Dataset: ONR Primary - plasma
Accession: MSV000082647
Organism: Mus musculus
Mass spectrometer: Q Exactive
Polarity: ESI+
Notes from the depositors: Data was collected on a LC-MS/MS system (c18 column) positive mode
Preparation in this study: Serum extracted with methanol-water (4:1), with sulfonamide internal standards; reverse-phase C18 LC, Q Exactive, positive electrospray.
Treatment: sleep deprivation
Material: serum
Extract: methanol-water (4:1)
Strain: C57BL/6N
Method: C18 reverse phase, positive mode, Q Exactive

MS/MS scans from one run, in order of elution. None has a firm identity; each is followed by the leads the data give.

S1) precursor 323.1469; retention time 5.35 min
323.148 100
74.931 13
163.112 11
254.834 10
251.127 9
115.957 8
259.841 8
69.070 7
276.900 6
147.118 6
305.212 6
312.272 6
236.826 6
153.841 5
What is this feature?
Ion formula probably C15H24NaO6+. A better scan would help confirm this.

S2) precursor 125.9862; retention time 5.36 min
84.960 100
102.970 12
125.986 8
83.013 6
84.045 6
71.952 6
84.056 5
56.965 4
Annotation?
Probably not a sample metabolite as such: calcium adduct ion, CaC3H4NO2+. (p = 0.65)

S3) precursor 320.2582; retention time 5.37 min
320.258 100 C20H34NO2+ precursor
288.233 33 C19H30NO+
232.878 10
129.091 4 C7H13O2+
297.137 3
84.960 3
279.193 3
69.070 3 C5H9+
302.214 2
115.076 2 C6H11O2+
99.065 2
214.868 2
156.938 2
77.963 2
What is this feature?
Composition C20H34NO2+; not identified further. A better scan would help confirm this. (p = 0.96)

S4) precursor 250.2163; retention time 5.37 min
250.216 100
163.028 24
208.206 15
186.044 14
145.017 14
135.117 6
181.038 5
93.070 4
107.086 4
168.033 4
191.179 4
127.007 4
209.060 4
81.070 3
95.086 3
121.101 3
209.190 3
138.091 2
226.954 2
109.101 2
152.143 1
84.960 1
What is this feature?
Composition C16H28NO+; not identified further. This ion alone may not settle the call.

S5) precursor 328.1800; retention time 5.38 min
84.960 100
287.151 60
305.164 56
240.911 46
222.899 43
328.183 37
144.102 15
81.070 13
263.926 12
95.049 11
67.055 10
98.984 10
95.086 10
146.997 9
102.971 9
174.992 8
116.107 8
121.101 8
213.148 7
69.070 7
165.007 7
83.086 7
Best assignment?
By mass alone: 144.102 C7H14NO2+, 121.101 C9H13+, 116.107 C6H14NO+, 95.086 C7H11+, 95.049 C6H7O+, 83.086 C6H11+, 81.070 C6H9+, 69.070 C5H9+, 67.055 C5H7+.

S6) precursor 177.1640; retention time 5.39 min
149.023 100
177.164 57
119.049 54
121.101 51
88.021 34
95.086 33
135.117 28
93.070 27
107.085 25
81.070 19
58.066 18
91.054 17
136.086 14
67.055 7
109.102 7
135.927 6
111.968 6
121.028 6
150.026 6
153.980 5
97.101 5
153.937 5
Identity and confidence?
Ion formula probably C13H21+.

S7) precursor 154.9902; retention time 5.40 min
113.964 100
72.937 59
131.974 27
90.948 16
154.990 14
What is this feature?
Reads as inorganic or metal-containing ion. (p = 0.80)

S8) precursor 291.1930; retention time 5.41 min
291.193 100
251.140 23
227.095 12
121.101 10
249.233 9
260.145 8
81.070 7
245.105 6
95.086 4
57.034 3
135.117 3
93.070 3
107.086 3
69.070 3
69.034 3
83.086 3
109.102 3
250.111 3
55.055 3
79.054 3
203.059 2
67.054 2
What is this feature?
Ion formula probably C16H28NaO3+.

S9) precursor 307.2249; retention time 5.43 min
307.224 100 C17H32NaO3+ precursor
95.086 6 C7H11+
275.199 6 C16H28NaO2+
119.085 4 C9H11+
81.070 3 C6H9+
67.055 3 C5H7+
109.920 3
202.899 3
121.101 3 C9H13+
187.180 3
222.017 3
220.904 3
Annotation?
Ion formula probably C17H32NaO3+. A better scan would help confirm this. (p = 0.66)

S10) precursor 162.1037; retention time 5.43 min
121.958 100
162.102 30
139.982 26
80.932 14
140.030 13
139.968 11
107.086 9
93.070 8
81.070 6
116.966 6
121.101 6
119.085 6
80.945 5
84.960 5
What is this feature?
By mass alone: 121.101 C9H13+, 119.085 C9H11+, 107.086 C8H11+, 93.070 C7H9+, 81.070 C6H9+.

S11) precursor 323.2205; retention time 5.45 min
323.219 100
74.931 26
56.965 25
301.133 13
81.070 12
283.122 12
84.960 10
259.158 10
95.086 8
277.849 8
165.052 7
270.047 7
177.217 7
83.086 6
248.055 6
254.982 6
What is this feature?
By mass alone: 95.086 C7H11+, 83.086 C6H11+, 81.070 C6H9+.

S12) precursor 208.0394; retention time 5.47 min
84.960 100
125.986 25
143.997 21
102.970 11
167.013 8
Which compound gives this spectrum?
Probably not a sample metabolite as such: calcium adduct ion, CaC7H10N3O2+. (p = 0.80)

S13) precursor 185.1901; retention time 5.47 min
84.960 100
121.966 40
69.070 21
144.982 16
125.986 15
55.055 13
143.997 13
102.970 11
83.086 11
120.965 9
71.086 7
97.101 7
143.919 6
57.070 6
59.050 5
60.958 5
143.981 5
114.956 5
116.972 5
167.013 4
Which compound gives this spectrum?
Ion formula probably C12H25O+. Some main peaks are unassigned, so the spectrum may be mixed.

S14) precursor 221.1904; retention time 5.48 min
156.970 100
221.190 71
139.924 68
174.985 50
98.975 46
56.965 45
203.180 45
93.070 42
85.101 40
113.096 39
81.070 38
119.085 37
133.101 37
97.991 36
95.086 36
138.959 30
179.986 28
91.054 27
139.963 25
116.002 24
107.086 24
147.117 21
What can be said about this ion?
Ion formula probably C15H25O+. Some main peaks are unassigned, so the spectrum may be mixed.

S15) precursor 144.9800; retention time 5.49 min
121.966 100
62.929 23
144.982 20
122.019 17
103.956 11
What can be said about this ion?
Reads as inorganic or metal-containing ion. (p = 0.80)

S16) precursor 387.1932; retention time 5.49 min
331.130 100 C17H19N2O5+
175.016 74
83.049 20 C5H7O+
275.068 15 C13H11N2O5+
387.193 13 C21H27N2O5+ precursor
71.049 11 C4H7O+
57.070 10 C4H9+
231.078 9
101.060 9 C5H9O2+
332.134 7
227.046 4 C12H7N2O3+
What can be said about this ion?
Ion formula probably C21H27N2O5+. (p = 0.75)

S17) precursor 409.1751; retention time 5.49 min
409.175 100 C21H26N2NaO5+ precursor
69.034 9 C4H5O+
367.180 4
83.049 2 C5H7O+
95.085 2 C7H11+
81.070 2 C6H9+
344.056 2
129.055 2 C6H9O3+
112.146 2
62.034 2
57.986 2
64.959 2
Which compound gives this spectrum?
Ion formula probably C21H26N2NaO5+. This ion alone may not settle the call. (p = 0.63)

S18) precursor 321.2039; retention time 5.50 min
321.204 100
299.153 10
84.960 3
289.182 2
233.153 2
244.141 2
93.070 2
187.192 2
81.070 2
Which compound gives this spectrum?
Ion formula probably C17H30NaO4+. This ion alone may not settle the call.

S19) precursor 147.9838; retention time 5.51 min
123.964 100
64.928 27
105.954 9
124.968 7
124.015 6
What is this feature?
Reads as inorganic or metal-containing ion. (p = 0.80)

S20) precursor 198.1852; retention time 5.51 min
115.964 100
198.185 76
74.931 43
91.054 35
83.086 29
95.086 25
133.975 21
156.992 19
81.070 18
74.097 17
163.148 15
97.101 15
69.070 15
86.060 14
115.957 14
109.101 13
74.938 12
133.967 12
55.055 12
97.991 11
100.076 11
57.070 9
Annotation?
Composition C12H24NO+; not identified further.

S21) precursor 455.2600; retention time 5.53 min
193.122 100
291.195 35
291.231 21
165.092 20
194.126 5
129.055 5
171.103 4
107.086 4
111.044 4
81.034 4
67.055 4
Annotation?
By mass alone: 165.092 C10H13O2+. Ranked ion formulas (unconfirmed): C31H35O3+, score 0.09.

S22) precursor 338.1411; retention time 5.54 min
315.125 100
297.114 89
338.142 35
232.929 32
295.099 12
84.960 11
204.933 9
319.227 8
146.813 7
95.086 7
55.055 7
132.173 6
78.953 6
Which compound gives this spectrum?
By mass alone: 95.086 C7H11+, 55.055 C4H7+.
